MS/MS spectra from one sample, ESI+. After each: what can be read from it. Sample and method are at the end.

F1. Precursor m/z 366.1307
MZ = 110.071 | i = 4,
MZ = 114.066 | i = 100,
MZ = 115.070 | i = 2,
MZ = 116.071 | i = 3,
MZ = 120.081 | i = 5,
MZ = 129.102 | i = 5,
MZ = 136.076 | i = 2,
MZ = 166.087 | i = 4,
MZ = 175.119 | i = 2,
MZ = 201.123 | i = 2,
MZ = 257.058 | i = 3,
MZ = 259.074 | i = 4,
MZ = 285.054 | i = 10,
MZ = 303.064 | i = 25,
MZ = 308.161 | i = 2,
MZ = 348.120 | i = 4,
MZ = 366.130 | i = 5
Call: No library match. Candidate ion formulas, none certain: C17H16N7O3+ 0.42. Small ions: 114.066 C4H8N3O+. RT 2.0 min.

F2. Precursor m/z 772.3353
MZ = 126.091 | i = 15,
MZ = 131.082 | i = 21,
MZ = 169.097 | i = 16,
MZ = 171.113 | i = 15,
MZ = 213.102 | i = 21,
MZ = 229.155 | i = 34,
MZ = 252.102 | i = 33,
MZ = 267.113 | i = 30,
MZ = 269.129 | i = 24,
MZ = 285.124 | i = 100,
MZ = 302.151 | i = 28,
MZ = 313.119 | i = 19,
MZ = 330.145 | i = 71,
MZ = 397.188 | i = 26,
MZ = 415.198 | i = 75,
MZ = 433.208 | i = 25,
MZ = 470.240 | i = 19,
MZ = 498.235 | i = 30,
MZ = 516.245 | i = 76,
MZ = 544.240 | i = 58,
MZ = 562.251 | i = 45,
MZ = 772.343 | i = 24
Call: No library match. Formula: undetermined. Small ions: 171.113 C8H15N2O2+, 169.097 C8H13N2O2+, 131.082 C5H11N2O2+, 126.091 C7H12NO+. RT 1.8 min.

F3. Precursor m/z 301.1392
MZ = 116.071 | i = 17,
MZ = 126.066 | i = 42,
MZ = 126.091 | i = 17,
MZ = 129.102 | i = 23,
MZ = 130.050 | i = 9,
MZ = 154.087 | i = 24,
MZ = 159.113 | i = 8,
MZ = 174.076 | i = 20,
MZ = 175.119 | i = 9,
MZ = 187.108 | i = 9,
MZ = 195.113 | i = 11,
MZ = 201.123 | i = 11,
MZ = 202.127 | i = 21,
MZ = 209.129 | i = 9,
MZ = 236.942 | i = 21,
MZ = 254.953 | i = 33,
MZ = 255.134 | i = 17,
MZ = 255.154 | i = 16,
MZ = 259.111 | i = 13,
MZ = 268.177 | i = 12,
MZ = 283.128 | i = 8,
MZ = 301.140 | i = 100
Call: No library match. Formula: undetermined. Neutral losses: CH2O2 to 255.134. Small ions: 174.076 C7H12NO4+, 159.113 C7H15N2O2+, 154.087 C8H12NO2+, 130.050 C5H8NO3+, 126.091 C7H12NO+, 126.066 C5H8N3O+, 116.071 C5H10NO2+. RT 0.7 min.

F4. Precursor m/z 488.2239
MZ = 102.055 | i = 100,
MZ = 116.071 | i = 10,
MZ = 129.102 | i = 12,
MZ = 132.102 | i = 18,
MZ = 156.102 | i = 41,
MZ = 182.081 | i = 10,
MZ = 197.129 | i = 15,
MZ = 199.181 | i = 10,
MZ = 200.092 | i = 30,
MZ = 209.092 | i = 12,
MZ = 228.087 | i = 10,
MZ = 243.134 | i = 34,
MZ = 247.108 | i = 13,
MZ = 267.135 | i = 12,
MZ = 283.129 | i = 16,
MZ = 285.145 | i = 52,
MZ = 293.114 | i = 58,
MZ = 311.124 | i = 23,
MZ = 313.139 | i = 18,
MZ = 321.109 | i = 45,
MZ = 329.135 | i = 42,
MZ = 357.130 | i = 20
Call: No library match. Candidate ion formulas, none certain: C21H34N3O10+ 0.40. Neutral losses: C8H13NO5 to 285.145. Small ions: 156.102 C8H14NO2+, 132.102 C6H14NO2+, 116.071 C5H10NO2+, 102.055 C4H8NO2+. RT 3.2 min.

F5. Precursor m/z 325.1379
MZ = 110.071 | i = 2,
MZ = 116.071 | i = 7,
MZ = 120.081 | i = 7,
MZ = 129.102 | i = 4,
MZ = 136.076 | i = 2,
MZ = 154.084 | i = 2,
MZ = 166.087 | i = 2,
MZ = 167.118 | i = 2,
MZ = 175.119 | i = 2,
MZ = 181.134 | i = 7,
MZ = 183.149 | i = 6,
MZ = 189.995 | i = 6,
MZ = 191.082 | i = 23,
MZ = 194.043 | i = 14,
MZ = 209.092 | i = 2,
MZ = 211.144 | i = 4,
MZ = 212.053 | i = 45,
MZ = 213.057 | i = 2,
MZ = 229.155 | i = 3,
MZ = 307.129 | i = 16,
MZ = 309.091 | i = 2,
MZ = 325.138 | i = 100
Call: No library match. Formula: undetermined. Small ions: 120.081 C8H10N+, 116.071 C5H10NO2+, 110.071 C5H8N3+. RT 2.3 min.

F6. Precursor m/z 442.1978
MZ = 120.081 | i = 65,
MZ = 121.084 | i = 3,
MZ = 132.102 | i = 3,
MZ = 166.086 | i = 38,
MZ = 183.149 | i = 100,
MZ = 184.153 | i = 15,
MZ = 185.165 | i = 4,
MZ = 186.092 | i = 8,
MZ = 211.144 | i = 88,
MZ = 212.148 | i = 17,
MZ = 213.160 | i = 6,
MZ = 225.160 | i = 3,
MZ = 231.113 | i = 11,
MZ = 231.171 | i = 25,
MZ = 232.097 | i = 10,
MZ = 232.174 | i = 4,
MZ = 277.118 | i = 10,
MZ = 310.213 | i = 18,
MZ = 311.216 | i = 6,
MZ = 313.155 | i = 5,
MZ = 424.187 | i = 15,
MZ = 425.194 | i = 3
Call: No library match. Candidate ion formulas, none certain: C18H33N3NaO6S+ 0.08. Neutral losses: H2O to 424.187. Small ions: 120.081 C8H10N+. RT 3.4 min.

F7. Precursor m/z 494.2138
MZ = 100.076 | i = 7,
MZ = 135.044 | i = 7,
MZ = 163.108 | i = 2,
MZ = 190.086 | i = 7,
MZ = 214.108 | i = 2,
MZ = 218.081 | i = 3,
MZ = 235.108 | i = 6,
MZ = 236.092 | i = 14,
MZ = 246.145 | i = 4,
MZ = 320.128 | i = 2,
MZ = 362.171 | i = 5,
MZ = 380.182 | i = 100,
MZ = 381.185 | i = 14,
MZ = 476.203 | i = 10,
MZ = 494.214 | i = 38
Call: Ion formula probably C23H32N3O9+. This scan alone may not settle the call. RT 4.5 min.
Annotated peaks: m/z 100.076 C5H10NO+; m/z 135.044 C8H7O2+; m/z 190.086 C11H12NO2+; m/z 235.108 C12H15N2O3+; m/z 236.092 C12H14NO4+; m/z 246.145 C10H20N3O4+; m/z 362.171 C18H24N3O5+; m/z 380.182 C18H26N3O6+; m/z 476.203 C23H30N3O8+; m/z 494.214 precursor

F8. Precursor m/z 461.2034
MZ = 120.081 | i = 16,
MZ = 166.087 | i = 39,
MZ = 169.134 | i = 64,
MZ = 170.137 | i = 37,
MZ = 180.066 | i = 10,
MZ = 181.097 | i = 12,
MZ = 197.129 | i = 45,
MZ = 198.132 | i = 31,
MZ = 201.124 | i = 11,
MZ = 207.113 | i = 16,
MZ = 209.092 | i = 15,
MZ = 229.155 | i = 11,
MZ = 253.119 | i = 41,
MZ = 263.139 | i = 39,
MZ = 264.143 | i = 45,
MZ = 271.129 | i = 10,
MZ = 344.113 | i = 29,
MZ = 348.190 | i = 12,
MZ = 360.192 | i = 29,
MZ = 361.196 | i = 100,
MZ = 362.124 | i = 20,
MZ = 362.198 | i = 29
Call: Ion formula probably C22H29N4O7+. RT 2.9 min.
Annotated peaks: m/z 120.081 C8H10N+; m/z 166.087 C9H12NO2+; m/z 169.134 C9H17N2O+; m/z 180.066 C9H10NO3+; m/z 181.097 C9H13N2O2+; m/z 197.129 C10H17N2O2+; m/z 201.124 C9H17N2O3+; m/z 207.113 C11H15N2O2+; m/z 209.092 C10H13N2O3+; m/z 229.155 C11H21N2O3+; m/z 253.119 C12H17N2O4+; m/z 263.139 C14H19N2O3+; m/z 271.129 C12H19N2O5+; m/z 344.113 C18H18NO6+; m/z 360.192 C19H26N3O4+; m/z 362.124 C18H20NO7+

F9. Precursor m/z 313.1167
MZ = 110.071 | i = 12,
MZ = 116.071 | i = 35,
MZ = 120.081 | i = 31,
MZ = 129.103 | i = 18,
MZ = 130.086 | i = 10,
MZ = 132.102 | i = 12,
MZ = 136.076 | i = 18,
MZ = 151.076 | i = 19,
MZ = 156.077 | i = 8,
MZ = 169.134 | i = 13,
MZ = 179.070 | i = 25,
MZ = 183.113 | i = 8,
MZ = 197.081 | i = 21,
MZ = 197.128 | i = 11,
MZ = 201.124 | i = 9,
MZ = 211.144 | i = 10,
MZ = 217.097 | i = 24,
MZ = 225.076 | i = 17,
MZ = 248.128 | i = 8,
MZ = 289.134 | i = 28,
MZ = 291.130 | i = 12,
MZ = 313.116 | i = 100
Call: Ion C15H18N2NaO4+, likely [M+Na]+ of C15H18N2O4; structure open. Likely class: Carboxylic acids and derivatives. Another ion of the same compound would help confirm this. RT 2.3 min.
Annotated peaks: m/z 116.071 C5H10NO2+; m/z 120.081 C8H10N+; m/z 130.086 C6H12NO2+; m/z 132.102 C6H14NO2+; m/z 136.076 C8H10NO+; m/z 151.076 C9H11O2+; m/z 179.070 C10H11O3+; m/z 183.113 C9H15N2O2+; m/z 197.081 C10H13O4+; m/z 217.097 C12H13N2O2+; m/z 225.076 C12H12NNaO2+•; m/z 248.128 C14H18NO3+; m/z 313.116 precursor

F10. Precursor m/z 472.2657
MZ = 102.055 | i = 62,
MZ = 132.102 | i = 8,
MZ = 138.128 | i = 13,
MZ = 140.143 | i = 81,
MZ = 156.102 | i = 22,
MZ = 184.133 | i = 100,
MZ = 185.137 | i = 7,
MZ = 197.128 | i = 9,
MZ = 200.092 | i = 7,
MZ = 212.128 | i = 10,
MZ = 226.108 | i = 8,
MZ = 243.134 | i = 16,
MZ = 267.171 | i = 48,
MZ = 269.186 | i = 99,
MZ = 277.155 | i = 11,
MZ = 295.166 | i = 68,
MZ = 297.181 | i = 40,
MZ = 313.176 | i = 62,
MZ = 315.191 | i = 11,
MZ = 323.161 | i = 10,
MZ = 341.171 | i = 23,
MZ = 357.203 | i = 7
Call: Ion formula probably C22H38N3O8+. RT 4.4 min.
Annotated peaks: m/z 102.055 C4H8NO2+; m/z 132.102 C6H14NO2+; m/z 138.128 C9H16N+; m/z 140.143 C9H18N+; m/z 156.102 C8H14NO2+; m/z 184.133 C10H18NO2+; m/z 197.128 C10H17N2O2+; m/z 200.092 C9H14NO4+; m/z 212.128 C11H18NO3+; m/z 226.108 C11H16NO4+; m/z 243.134 C11H19N2O4+; m/z 267.171 C14H23N2O3+; m/z 269.186 C14H25N2O3+; m/z 277.155 C15H21N2O3+; m/z 295.166 C15H23N2O4+; m/z 297.181 C15H25N2O4+; m/z 313.176 C15H25N2O5+; m/z 315.191 C15H27N2O5+; m/z 323.161 C16H23N2O5+; m/z 341.171 C16H25N2O6+; m/z 357.203 C17H29N2O6+

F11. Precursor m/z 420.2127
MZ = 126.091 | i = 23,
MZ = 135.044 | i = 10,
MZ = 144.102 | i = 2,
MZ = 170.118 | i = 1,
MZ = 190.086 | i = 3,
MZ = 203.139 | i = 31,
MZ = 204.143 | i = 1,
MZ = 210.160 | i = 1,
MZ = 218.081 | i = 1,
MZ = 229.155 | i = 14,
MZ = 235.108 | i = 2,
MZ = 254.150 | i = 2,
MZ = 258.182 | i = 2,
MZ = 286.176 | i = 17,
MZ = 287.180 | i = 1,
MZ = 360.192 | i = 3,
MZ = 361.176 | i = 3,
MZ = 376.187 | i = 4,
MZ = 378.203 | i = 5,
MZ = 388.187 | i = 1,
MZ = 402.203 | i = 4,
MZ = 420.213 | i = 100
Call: Ion formula probably C21H30N3O6+. RT 5.0 min.
Annotated peaks: m/z 126.091 C7H12NO+; m/z 135.044 C8H7O2+; m/z 144.102 C7H14NO2+; m/z 190.086 C11H12NO2+; m/z 203.139 C9H19N2O3+; m/z 210.160 C11H20N3O+; m/z 229.155 C11H21N2O3+; m/z 235.108 C12H15N2O3+; m/z 254.150 C12H20N3O3+; m/z 258.182 C12H24N3O3+; m/z 286.176 C13H24N3O4+; m/z 360.192 C19H26N3O4+; m/z 361.176 C19H25N2O5+; m/z 376.187 C19H26N3O5+; m/z 378.203 C19H28N3O5+; m/z 402.203 C21H28N3O5+; m/z 420.213 precursor

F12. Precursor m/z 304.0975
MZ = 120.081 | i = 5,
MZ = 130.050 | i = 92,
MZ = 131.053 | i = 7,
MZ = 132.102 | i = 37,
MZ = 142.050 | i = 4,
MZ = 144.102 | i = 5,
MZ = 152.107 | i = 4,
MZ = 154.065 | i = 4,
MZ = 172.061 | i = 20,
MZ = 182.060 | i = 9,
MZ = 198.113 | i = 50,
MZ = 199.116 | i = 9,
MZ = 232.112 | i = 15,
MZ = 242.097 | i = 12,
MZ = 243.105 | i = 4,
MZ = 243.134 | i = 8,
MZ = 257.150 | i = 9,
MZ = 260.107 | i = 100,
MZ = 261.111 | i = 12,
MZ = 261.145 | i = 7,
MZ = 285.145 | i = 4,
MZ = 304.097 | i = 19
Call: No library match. Formula: undetermined. Neutral losses: CO2 to 260.107. Small ions: 172.061 C7H10NO4+, 132.102 C6H14NO2+, 130.050 C5H8NO3+, 120.081 C8H10N+. RT 2.3 min.

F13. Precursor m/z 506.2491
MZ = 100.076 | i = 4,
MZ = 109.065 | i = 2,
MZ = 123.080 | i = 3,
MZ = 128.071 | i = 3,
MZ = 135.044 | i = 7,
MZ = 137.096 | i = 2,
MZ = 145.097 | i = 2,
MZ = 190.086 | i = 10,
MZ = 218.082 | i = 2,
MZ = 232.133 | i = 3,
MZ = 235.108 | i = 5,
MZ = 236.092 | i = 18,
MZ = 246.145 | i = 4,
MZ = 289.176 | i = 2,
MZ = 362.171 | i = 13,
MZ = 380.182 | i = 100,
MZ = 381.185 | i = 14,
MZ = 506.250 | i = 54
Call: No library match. Candidate ion formulas, none certain: C25H36N3O8+ 0.41. RT 4.8 min.

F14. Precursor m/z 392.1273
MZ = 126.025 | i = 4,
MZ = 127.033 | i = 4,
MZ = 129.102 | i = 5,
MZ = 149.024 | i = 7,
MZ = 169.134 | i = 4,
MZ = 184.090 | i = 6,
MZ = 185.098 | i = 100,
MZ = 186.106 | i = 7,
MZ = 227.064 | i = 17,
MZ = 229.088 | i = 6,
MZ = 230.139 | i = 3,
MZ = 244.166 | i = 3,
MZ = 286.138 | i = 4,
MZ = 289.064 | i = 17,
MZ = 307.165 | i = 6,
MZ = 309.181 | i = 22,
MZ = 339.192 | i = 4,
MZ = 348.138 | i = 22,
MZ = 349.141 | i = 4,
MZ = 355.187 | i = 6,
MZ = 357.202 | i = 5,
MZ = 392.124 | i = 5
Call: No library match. Candidate ion formulas, none certain: C18H22N3O5S+ 0.65. If right, neutral C18H21N3O5S, [M+H]+. Assuming C18H22N3O5S+: main product ions: 348.138 C17H22N3O3S+, 289.064 C14H13N2O3S+, 227.064 C13H11N2S+, 186.106 C8H16N3S+, 184.090 C8H14N3S+, 149.024 C8H5O3+, 127.033 C5H7N2S+. Neutral losses: CO2 to 348.138. RT 1.0 min.

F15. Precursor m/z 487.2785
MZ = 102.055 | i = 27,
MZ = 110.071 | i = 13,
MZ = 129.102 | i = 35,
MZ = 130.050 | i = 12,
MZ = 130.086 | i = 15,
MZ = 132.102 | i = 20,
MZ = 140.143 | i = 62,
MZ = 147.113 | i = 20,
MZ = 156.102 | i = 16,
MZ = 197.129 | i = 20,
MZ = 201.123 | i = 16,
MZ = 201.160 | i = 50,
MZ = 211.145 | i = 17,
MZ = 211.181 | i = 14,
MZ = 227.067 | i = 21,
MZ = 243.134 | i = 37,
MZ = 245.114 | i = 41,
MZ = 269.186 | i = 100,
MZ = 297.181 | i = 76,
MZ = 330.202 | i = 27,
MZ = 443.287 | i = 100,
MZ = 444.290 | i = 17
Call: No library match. Candidate ion formulas, none certain: C25H40N2NaO6+ 0.13. Small ions: 156.102 C8H14NO2+, 147.113 C6H15N2O2+, 140.143 C9H18N+, 132.102 C6H14NO2+, 130.086 C6H12NO2+, 130.050 C5H8NO3+, 110.071 C5H8N3+, 102.055 C4H8NO2+. RT 2.3 min.

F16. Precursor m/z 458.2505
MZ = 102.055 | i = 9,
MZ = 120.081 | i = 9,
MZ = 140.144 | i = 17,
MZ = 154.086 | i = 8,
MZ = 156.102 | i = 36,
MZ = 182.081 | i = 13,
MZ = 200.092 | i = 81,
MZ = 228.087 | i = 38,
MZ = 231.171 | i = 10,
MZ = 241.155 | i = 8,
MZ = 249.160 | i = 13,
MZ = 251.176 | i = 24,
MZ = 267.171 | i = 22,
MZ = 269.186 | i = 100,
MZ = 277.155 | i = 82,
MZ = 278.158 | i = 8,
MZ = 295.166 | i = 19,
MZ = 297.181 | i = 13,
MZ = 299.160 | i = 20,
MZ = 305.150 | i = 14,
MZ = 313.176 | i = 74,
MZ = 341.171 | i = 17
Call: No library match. Candidate ion formulas, none certain: C21H36N3O8+ 0.21. Small ions: 156.102 C8H14NO2+, 154.086 C8H12NO2+, 140.144 C9H18N+, 120.081 C8H10N+, 102.055 C4H8NO2+. RT 3.9 min.

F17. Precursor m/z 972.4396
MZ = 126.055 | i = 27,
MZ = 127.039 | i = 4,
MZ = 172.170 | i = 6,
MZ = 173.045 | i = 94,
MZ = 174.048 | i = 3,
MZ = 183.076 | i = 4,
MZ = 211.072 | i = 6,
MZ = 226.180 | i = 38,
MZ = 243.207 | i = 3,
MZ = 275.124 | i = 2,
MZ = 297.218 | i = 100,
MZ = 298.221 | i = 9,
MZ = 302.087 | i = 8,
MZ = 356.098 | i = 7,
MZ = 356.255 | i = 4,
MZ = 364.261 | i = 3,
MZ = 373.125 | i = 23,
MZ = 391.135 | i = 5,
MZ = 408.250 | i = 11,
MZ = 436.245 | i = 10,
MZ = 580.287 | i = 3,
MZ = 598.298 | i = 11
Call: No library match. Formula: undetermined. Small ions: 173.045 C7H9O5+, 172.170 C10H22NO+, 126.055 C6H8NO2+. RT 4.4 min.

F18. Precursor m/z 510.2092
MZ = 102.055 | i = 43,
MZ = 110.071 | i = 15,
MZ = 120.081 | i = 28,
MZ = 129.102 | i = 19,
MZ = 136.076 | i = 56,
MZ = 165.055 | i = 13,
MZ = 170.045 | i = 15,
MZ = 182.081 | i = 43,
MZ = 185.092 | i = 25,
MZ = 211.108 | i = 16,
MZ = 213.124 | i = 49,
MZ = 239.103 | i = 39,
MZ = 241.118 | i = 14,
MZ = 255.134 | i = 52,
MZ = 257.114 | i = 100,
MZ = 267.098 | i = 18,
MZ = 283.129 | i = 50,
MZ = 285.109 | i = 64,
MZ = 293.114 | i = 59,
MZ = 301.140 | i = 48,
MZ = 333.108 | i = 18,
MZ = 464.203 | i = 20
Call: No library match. Candidate ion formulas, none certain: C23H32N3O10+ 0.31. Neutral losses: CH2O2 to 464.203. Small ions: 170.045 C7H8NO4+, 136.076 C8H10NO+, 120.081 C8H10N+, 110.071 C5H8N3+, 102.055 C4H8NO2+. RT 2.5 min.

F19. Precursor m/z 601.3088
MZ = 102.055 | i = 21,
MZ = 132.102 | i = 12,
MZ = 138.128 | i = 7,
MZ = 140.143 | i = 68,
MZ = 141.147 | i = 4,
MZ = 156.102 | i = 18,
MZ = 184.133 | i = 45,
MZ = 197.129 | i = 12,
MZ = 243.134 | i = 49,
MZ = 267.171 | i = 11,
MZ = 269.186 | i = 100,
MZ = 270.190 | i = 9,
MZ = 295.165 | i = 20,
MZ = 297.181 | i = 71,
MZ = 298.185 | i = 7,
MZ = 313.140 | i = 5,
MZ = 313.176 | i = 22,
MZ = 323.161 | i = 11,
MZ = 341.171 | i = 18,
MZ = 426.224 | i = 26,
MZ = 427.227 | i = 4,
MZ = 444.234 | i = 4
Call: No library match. Candidate ion formulas, none certain: C27H45N4O11+ 0.19. Small ions: 156.102 C8H14NO2+, 140.143 C9H18N+, 138.128 C9H16N+, 132.102 C6H14NO2+, 102.055 C4H8NO2+. RT 4.4 min.

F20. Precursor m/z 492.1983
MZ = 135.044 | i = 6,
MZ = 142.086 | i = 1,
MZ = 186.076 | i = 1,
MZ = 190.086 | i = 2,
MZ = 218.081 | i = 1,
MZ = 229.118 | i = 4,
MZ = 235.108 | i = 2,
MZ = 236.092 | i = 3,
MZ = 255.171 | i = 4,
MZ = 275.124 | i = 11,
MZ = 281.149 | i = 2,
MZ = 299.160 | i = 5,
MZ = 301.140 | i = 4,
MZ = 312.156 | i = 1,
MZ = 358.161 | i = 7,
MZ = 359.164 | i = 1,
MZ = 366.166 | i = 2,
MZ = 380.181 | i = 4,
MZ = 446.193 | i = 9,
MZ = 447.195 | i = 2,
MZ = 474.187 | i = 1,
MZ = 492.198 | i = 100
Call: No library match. Candidate ion formulas, none certain: C23H30N3O9+ 0.76. If right, neutral C23H29N3O9, [M+H]+. Assuming C23H30N3O9+: assigned ions: 474.187 C23H28N3O8+, 446.193 C22H28N3O7+, 380.181 C18H26N3O6+, 366.166 C17H24N3O6+, 358.161 C15H24N3O7+, 312.156 C14H22N3O5+, 301.140 C13H21N2O6+, 299.160 C14H23N2O5+, 281.149 C14H21N2O4+, 275.124 C11H19N2O6+, 255.171 C13H23N2O3+, 236.092 C12H14NO4+, 235.108 C12H15N2O3+, 229.118 C10H17N2O4+, 218.081 C12H12NO3+, 190.086 C11H12NO2+, 186.076 C8H12NO4+, 142.086 C7H12NO2+, 135.044 C8H7O2+. Neutral losses: H2O to 474.187, CH2O2 to 446.193. RT 4.5 min.

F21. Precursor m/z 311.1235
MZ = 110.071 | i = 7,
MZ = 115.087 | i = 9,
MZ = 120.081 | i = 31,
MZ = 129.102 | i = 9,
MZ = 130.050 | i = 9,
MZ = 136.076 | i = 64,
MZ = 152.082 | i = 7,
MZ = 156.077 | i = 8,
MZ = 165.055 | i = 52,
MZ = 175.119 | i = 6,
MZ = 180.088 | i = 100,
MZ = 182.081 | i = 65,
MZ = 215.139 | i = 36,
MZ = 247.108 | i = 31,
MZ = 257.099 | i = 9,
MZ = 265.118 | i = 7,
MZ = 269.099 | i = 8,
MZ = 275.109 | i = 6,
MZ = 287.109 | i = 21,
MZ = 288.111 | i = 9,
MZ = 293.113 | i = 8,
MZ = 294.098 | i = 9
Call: Likely Glutamyltyrosine, NC(CCC(=O)NC(Cc1ccc(O)cc1)C(=O)O)C(=O)O (C14H18N2O6, [M+H]+). Likely class: Carboxylic acids and derivatives. RT 0.6 min.
Chance of each structure for C14H18N2O6 [M+H]+: Glutamyltyrosine, NC(CCC(=O)NC(Cc1ccc(O)cc1)C(=O)O)C(=O)O, p=0.83; other, p=0.17
Annotated peaks: m/z 115.087 C5H11N2O+; m/z 120.081 C8H10N+ phenylalanine immonium; m/z 130.050 C5H8NO3+ (*C(=O)CCC(N)C(=O)O); m/z 136.076 C8H10NO+ tyrosine immonium; m/z 165.055 C9H9O3+ (*C(Cc1ccc(O)cc1)C(=O)O); m/z 182.081 C9H12NO3+ (*NC(Cc1ccc(O)cc1)C(=O)O); m/z 247.108 C13H15N2O3+; m/z 265.118 C13H17N2O4+; m/z 293.113 C14H17N2O5+; m/z 294.098 C14H16NO6+

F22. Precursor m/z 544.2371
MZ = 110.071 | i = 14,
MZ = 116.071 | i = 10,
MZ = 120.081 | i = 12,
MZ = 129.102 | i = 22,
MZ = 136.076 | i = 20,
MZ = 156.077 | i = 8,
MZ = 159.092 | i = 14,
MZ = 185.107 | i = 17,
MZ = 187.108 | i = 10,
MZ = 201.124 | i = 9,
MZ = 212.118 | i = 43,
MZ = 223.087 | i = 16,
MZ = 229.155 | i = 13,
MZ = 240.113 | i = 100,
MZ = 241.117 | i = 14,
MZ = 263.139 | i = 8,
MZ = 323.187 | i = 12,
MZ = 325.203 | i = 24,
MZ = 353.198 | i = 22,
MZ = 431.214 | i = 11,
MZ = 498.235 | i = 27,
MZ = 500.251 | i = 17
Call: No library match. Formula: undetermined. Small ions: 159.092 C10H11N2+, 156.077 C6H10N3O2+, 136.076 C8H10NO+, 120.081 C8H10N+, 116.071 C5H10NO2+, 110.071 C5H8N3+. RT 2.7 min.

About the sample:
Species: Mycobacterium sp. BK558
MS platform: Q Exactive
Preparation in this study: Culture supernatant dried, extracted with methanol:water 1:1; reverse phase C18 LC-MS/MS on Q Exactive, positive electrospray ionization.
Sample: material: culture supernatant; method: C18 reverse phase, positive mode, Q Exactive; extract: methanol-water (1:1); strain: Mycobacterium sp. BK558; medium: R2A
Title: Populus trees 153 microbial isolates
Tags: Populus tree, Plant-microbiome
MassIVE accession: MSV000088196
